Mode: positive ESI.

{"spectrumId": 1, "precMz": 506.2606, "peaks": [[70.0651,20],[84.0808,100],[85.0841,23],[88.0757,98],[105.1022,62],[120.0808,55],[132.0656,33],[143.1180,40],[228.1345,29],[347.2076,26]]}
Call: Low-mass fragments fit 143.1180 C7H15N2O+, 132.0656 C5H10NO3+, 120.0808 C8H10N+, 105.1022 C4H13N2O+, 88.0757 C4H10NO+, 84.0808 C5H10N+, 70.0651 C4H8N+. Elutes at 240 s.

{"spectrumId": 2, "precMz": 644.3619, "peaks": [[86.0963,100,"C5H12N+"],[129.1023,23,"C6H13N2O+"],[201.1238,22,"C9H17N2O3+"],[229.1190,28],[229.1555,13,"C11H21N2O3+"],[277.1559,15,"C15H21N2O3+"],[286.1411,32],[385.2104,34,"C19H31NO7+•"],[399.2259,22,"C20H33NO7+•"],[498.2944,20]]}
Call: Likely formula C28H49N7O10 ([M+H]+, ion C28H50N7O10+). (p = 0.89). Elutes at 233 s.

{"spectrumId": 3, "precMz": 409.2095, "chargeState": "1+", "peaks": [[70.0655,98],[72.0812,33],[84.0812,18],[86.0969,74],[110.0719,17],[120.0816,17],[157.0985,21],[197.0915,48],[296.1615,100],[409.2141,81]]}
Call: Low-mass fragments fit 86.0969 C5H12N+, 84.0812 C5H10N+, 72.0812 C4H10N+, 70.0655 C4H8N+. Elutes at 237 s.

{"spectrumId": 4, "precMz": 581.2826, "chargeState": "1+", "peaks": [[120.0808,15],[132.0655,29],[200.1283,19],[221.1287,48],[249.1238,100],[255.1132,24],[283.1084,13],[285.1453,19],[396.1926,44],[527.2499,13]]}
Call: Losses from the precursor: 3 H2O to 527.2499. Low-mass fragments fit 132.0655 C5H10NO3+, 120.0808 C8H10N+. Tentative formulas, best first: C27H41N4O10+ 0.09. Elutes at 224 s.

{"spectrumId": 5, "precMz": 824.4515, "chargeState": "1+", "peaks": [[127.0866,33,"C6H11N2O+"],[155.0815,25,"C7H11N2O2+"],[183.1494,40,"C10H19N2O+"],[229.1186,100,"C10H17N2O4+"],[286.1405,24],[496.2763,24],[539.3187,32],[578.3298,35],[596.3404,53],[824.4486,69,"C37H62N9O12+ (precursor)"]]}
Call: Likely formula C37H61N9O12 ([M+H]+, ion C37H62N9O12+). (p = 0.80). Elutes at 232 s.

{"spectrumId": 6, "precMz": 653.2941, "chargeState": "1+", "peaks": [[147.0765,14,"C5H11N2O3+"],[169.1337,19,"C9H17N2O+"],[185.1651,8,"C10H21N2O+"],[197.1287,8,"C10H17N2O2+"],[244.1295,100,"C10H18N3O4+"],[245.1326,47],[279.1345,30],[440.2505,8,"C20H34N5O6+"],[441.2537,15,"C29H33N2O2+"],[449.2033,25,"C21H29N4O7+"]]}
Call: Ion formula probably C32H41N6O9+. (p = 0.54). Elutes at 221 s.

{"spectrumId": 7, "precMz": 389.1836, "chargeState": "1+", "peaks": [[70.0651,32,"C4H8N+"],[85.0396,20,"C3H5N2O+"],[115.0502,63,"C4H7N2O2+"],[116.0706,100,"C5H10NO2+"],[132.0807,75,"C9H10N+"],[159.0917,31,"C10H11N2+"],[169.0761,10,"C11H9N2+"],[187.0866,87,"C11H11N2O+"],[246.1237,86,"C13H16N3O2+ (C6H9NO3 lost)"],[274.1188,34,"C14H16N3O3+ (C5H9NO2 lost)"]]}
Call: Likely NC(CO)C(=O)NC(Cc1c[nH]c2ccccc12)C(=O)N1CCCC1C(=O)O or a close isomer (C19H24N4O5, [M+H]+). Class: Carboxylic acids and derivatives. (p = 0.74). Elutes at 223 s.
Candidates for C19H24N4O5 [M+H]+, with the chance of each: NC(CO)C(=O)NC(Cc1c[nH]c2ccccc12)C(=O)N1CCCC1C(=O)O (0.74) | other (0.26)

{"spectrumId": 8, "precMz": 569.3298, "chargeState": "1+", "peaks": [[86.0965,18,"C5H12N+"],[116.0708,21,"C5H10NO2+"],[127.0868,10,"C6H11N2O+"],[155.0817,23,"C7H11N2O2+"],[173.0925,30,"C7H13N2O3+"],[189.0873,29,"C7H13N2O4+"],[229.1554,27,"C11H21N2O3+"],[270.1455,100,"C12H20N3O4+"],[286.1772,9,"C13H24N3O4+"],[383.2301,19,"C18H31N4O5+ (C8H14N2O3 lost)"]]}
Call: Likely formula C26H44N6O8 ([M+H]+, ion C26H45N6O8+). (p = 0.72). Elutes at 220 s.

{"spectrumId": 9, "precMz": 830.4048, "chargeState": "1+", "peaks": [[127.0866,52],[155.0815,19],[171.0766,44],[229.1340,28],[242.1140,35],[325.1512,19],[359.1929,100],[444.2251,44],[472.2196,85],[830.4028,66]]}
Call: Low-mass fragments fit 171.0766 C7H11N2O3+, 155.0815 C7H11N2O2+, 127.0866 C6H11N2O+. Elutes at 222 s.

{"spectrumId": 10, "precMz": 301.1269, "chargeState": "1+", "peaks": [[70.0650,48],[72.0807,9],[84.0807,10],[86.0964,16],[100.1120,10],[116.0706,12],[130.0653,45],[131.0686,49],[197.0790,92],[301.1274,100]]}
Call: Low-mass fragments fit 130.0653 C9H8N+, 116.0706 C5H10NO2+, 100.1120 C6H14N+, 86.0964 C5H12N+, 84.0807 C5H10N+, 72.0807 C4H10N+, 70.0650 C4H8N+. Elutes at 233 s.

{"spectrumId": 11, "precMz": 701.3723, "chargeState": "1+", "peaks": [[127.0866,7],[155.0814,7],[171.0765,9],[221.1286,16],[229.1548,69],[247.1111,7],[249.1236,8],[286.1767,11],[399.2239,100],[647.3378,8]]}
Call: Low-mass fragments fit 171.0765 C7H11N2O3+, 155.0814 C7H11N2O2+, 127.0866 C6H11N2O+. Tentative formulas, best first: C30H57N2O16+ 0.33. Elutes at 234 s.

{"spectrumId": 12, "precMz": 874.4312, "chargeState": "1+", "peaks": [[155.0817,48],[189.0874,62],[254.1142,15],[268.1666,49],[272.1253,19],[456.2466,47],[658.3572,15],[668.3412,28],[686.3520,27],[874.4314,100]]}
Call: Low-mass fragments fit 155.0817 C7H11N2O2+. Elutes at 221 s.

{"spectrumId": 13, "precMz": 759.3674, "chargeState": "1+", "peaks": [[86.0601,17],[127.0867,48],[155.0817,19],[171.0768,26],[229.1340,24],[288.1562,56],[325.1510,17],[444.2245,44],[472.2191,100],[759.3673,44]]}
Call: Low-mass fragments fit 171.0768 C7H11N2O3+, 155.0817 C7H11N2O2+, 127.0867 C6H11N2O+, 86.0601 C4H8NO+. Tentative formulas, best first: C34H55N4O15+ 0.23. Elutes at 236 s.

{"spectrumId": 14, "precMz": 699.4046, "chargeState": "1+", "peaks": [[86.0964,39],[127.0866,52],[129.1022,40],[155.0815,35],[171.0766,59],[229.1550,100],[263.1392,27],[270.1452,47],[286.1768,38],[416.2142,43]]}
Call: Low-mass fragments fit 171.0766 C7H11N2O3+, 155.0815 C7H11N2O2+, 129.1022 C6H13N2O+, 127.0866 C6H11N2O+, 86.0964 C5H12N+. Elutes at 238 s.

{"spectrumId": 15, "precMz": 596.3411, "chargeState": "1+", "peaks": [[86.0964,19,"C5H12N+"],[127.0866,100,"C6H11N2O+"],[155.0814,90,"C7H11N2O2+"],[183.1491,24,"C10H19N2O+"],[254.1500,34,"C12H20N3O3+"],[268.1658,23,"C13H22N3O3+"],[286.1763,59,"C13H24N3O4+"],[311.1716,17,"C14H23N4O4+"],[343.1971,49,"C15H27N4O5+"],[596.3375,29,"C27H46N7O8+ (precursor)"]]}
Call: Likely formula C27H45N7O8 ([M+H]+, ion C27H46N7O8+). Class: Polypeptides. (p = 0.79). Elutes at 225 s.

{"spectrumId": 16, "precMz": 640.3669, "chargeState": "1+", "peaks": [[86.0964,18,"C5H12N+"],[143.1180,7,"C7H15N2O+"],[171.0766,13,"C7H11N2O3+"],[183.1494,7,"C10H19N2O+"],[187.1079,73,"C8H15N2O3+"],[229.1552,12,"C11H21N2O3+"],[244.1296,13,"C10H18N3O4+"],[357.1772,100,"C15H25N4O6+"],[399.2248,13,"C18H31N4O6+"],[509.3080,10,"C24H41N6O6+ (C5H9NO3 lost)"]]}
Call: Likely formula C29H49N7O9 ([M+H]+, ion C29H50N7O9+). A better scan would help confirm this. (p = 0.78). Elutes at 235 s.

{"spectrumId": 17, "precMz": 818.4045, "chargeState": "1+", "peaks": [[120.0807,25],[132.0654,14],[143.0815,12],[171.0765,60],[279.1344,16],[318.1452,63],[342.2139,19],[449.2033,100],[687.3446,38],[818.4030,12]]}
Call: Low-mass fragments fit 171.0765 C7H11N2O3+, 143.0815 C6H11N2O2+, 132.0654 C5H10NO3+, 120.0807 C8H10N+. Elutes at 222 s.

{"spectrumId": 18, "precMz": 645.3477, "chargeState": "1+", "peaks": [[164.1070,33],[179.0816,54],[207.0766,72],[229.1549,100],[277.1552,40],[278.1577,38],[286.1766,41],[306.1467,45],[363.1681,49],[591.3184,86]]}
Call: Low-mass fragments fit 164.1070 C10H14NO+. Elutes at 221 s.

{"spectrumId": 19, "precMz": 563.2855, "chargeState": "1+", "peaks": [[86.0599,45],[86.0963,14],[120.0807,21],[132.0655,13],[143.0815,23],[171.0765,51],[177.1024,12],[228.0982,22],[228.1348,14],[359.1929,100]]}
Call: Low-mass fragments fit 171.0765 C7H11N2O3+, 143.0815 C6H11N2O2+, 132.0655 C5H10NO3+, 120.0807 C8H10N+, 86.0963 C5H12N+, 86.0599 C4H8NO+. Elutes at 231 s.

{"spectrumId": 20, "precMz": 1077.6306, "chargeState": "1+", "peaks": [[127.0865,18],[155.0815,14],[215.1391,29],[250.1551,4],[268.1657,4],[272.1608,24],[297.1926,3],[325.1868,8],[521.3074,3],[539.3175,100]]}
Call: Ion formula probably C50H85N12O14+. Another ion of the same compound would help confirm this. Some main peaks are unassigned, so the spectrum may be mixed. Elutes at 224 s.

{"spectrumId": 21, "precMz": 636.3718, "peaks": [[84.0806,29,"C5H10N+"],[127.0865,43,"C6H11N2O+"],[155.0815,35,"C7H11N2O2+"],[169.1335,26,"C9H17N2O+"],[183.1495,23,"C10H19N2O+"],[215.1394,100,"C10H19N2O3+"],[272.1613,55],[301.1193,21],[337.1875,45,"C16H25N4O4+"],[422.2046,22,"C19H28N5O6+"]]}
Call: Ion formula probably C30H50N7O8+. Another ion of the same compound would help confirm this. (p = 0.78). Elutes at 237 s.

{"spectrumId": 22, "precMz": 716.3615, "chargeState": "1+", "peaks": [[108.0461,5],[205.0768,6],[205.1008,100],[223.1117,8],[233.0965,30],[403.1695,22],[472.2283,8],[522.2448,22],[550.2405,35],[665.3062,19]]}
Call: Tentative formulas, best first: C33H54N3O14+ 0.17. Elutes at 225 s.

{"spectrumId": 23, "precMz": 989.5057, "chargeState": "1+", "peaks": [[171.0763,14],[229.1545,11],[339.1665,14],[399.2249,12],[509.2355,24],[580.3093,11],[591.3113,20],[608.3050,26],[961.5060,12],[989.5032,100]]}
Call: Low-mass fragments fit 171.0763 C7H11N2O3+. Elutes at 231 s.

{"spectrumId": 24, "precMz": 478.2642, "chargeState": "1+", "peaks": [[70.0650,30,"C4H8N+"],[72.0806,16,"C4H10N+"],[86.0963,37,"C5H12N+"],[120.0806,18,"C8H10N+"],[128.1069,18,"C7H14NO+"],[129.1021,19,"C6H13N2O+"],[268.1272,17,"C10H19N3NaO4+"],[365.1795,92,"C15H26N4NaO5+ (C6H11NO lost)"],[375.2373,22,"C18H32N4NaO3+ (C3H5NO3 lost)"],[478.2638,100,"C21H37N5NaO6+ (precursor)"]]}
Call: Ion formula probably C21H37N5NaO6+. (p = 0.63). Elutes at 226 s.

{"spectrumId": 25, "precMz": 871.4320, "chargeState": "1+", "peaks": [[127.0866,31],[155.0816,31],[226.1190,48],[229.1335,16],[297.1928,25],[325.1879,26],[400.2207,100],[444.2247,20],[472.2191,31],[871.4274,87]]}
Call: Low-mass fragments fit 155.0816 C7H11N2O2+, 127.0866 C6H11N2O+. Elutes at 233 s.

{"spectrumId": 26, "precMz": 571.3094, "chargeState": "1+", "peaks": [[86.0966,42,"C5H12N+"],[127.0868,26,"C6H11N2O+"],[155.0817,15,"C7H11N2O2+"],[189.0873,28,"C7H13N2O4+"],[215.1395,100,"C10H19N2O3+"],[216.1427,63],[270.1819,21,"C13H24N3O3+"],[271.1848,19],[272.1611,30,"C12H22N3O4+"],[273.1642,28,"C21H21+"]]}
Call: Likely formula C25H42N6O9 ([M+H]+, ion C25H43N6O9+). A better scan would help confirm this. (p = 0.80). Elutes at 222 s.

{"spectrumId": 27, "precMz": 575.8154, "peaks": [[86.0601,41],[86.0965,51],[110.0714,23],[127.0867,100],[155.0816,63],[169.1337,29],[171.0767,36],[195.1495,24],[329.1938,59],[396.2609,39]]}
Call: Low-mass fragments fit 171.0767 C7H11N2O3+, 169.1337 C9H17N2O+, 155.0816 C7H11N2O2+, 127.0867 C6H11N2O+, 110.0714 C5H8N3+, 86.0965 C5H12N+, 86.0601 C4H8NO+. Elutes at 240 s.

{"spectrumId": 28, "precMz": 430.1370, "chargeState": "1+", "peaks": [[70.0651,30,"C4H8N+"],[72.0807,8,"C4H10N+"],[81.0334,9,"C5H5O+"],[84.0808,8,"C5H10N+"],[86.0963,48,"C5H12N+"],[116.0705,11,"C5H10NO2+"],[129.1022,8,"C6H13N2O+"],[143.1179,18],[296.0782,100,"C14H10N5O3+ (C5H10O4 lost)"],[430.1362,25,"C19H20N5O7+ (precursor)"]]}
Call: Tentatively O=c1[nH]c(=O)c2nc(-c3c[nH]c4ccccc34)c(=O)n(CC(O)C(O)C(O)CO)c2[nH]1 (C19H19N5O7, [M+H]+). (p = 0.52). Elutes at 235 s.
Candidates for C19H19N5O7 [M+H]+, with the chance of each: O=c1[nH]c(=O)c2nc(-c3c[nH]c4ccccc34)c(=O)n(CC(O)C(O)C(O)CO)c2[nH]1 (0.52) | other (0.48)

{"spectrumId": 29, "precMz": 626.3513, "chargeState": "1+", "peaks": [[86.0963,58,"C5H12N+"],[127.0866,100,"C6H11N2O+"],[155.0815,69,"C7H11N2O2+"],[183.1494,54,"C10H19N2O+"],[189.0871,48,"C7H13N2O4+"],[270.1454,50],[325.1878,36,"C15H25N4O4+"],[410.2775,65,"C20H36N5O4+"],[438.2721,61,"C21H36N5O5+ (C7H12N2O4 lost)"],[495.2925,39,"C23H39N6O6+ (C5H9NO3 lost)"]]}
Call: Likely formula C28H47N7O9 ([M+H]+, ion C28H48N7O9+). Class: Polypeptides. (p = 0.86). Elutes at 223 s.

{"spectrumId": 30, "precMz": 685.3889, "chargeState": "1+", "peaks": [[86.0601,24,"C4H8NO+"],[86.0964,27,"C5H12N+"],[171.0766,100,"C7H11N2O3+"],[188.1032,28,"C7H14N3O3+"],[230.1140,31,"C9H16N3O4+"],[242.1502,30,"C11H20N3O3+"],[270.1453,70],[341.1823,43],[440.2508,29],[515.2816,85,"C22H39N6O8+ (C8H14N2O2 lost)"]]}
Call: Likely formula C30H52N8O10 ([M+H]+, ion C30H53N8O10+). (p = 0.79). Elutes at 238 s.

{"spectrumId": 31, "precMz": 411.2615, "chargeState": "1+", "peaks": [[70.0652,100,"C4H8N+"],[72.0808,19,"C4H10N+"],[86.0964,22,"C5H12N+"],[153.1023,50,"C8H13N2O+"],[155.1179,37,"C8H15N2O+"],[169.1337,14,"C9H17N2O+"],[183.1130,35,"C9H15N2O2+"],[200.1283,18,"C10H18NO3+"],[215.1393,30,"C10H19N2O3+ (C10H16N2O2 lost)"],[229.1549,78,"C11H21N2O3+ (C9H14N2O2 lost)"]]}
Call: Likely formula C20H34N4O5 ([M+H]+, ion C20H35N4O5+). A better scan would help confirm this. (p = 0.76). Elutes at 222 s.

{"spectrumId": 32, "precMz": 579.3121, "peaks": [[250.1524,4,"C11H21N3NaO2+"],[307.1740,5],[324.1524,3],[335.1687,4],[352.1952,3,"C14H27N5NaO4+"],[353.1791,30],[420.2580,40],[448.2524,3,"C20H35N5NaO5+ (C5H9NO3 lost)"],[466.2629,38,"C20H37N5NaO6+ (C5H7NO2 lost)"],[579.3105,100,"C25H44N6NaO8+ (precursor)"]]}
Call: Ion formula probably C25H44N6NaO8+. Another ion of the same compound would help confirm this. (p = 0.72). Elutes at 227 s.

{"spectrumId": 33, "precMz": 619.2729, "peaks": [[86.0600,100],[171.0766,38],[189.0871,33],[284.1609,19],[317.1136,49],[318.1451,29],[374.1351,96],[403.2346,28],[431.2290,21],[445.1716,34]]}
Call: Low-mass fragments fit 171.0766 C7H11N2O3+, 86.0600 C4H8NO+. Elutes at 223 s.

{"spectrumId": 34, "precMz": 598.3568, "chargeState": "1+", "peaks": [[86.0601,14,"C4H8NO+"],[86.0964,20,"C5H12N+"],[145.0972,45,"C6H13N2O2+"],[171.0766,69,"C7H11N2O3+"],[188.1031,15,"C7H14N3O3+"],[258.1815,22,"C12H24N3O3+"],[284.1610,49],[426.2715,15,"C20H36N5O5+ (C7H12N2O3 lost)"],[428.2503,100,"C19H34N5O6+ (C8H14N2O2 lost)"],[454.2656,18,"C21H36N5O6+ (C6H12N2O2 lost)"]]}
Call: Likely formula C27H47N7O8 ([M+H]+, ion C27H48N7O8+). (p = 0.82). Elutes at 234 s.

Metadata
Source: Burkholderia
Instrument: Orbitrap ID-X
Method: Orbitrap ID-X LC-MS/MS
Medium: 2S4G
Extract: butanol
Data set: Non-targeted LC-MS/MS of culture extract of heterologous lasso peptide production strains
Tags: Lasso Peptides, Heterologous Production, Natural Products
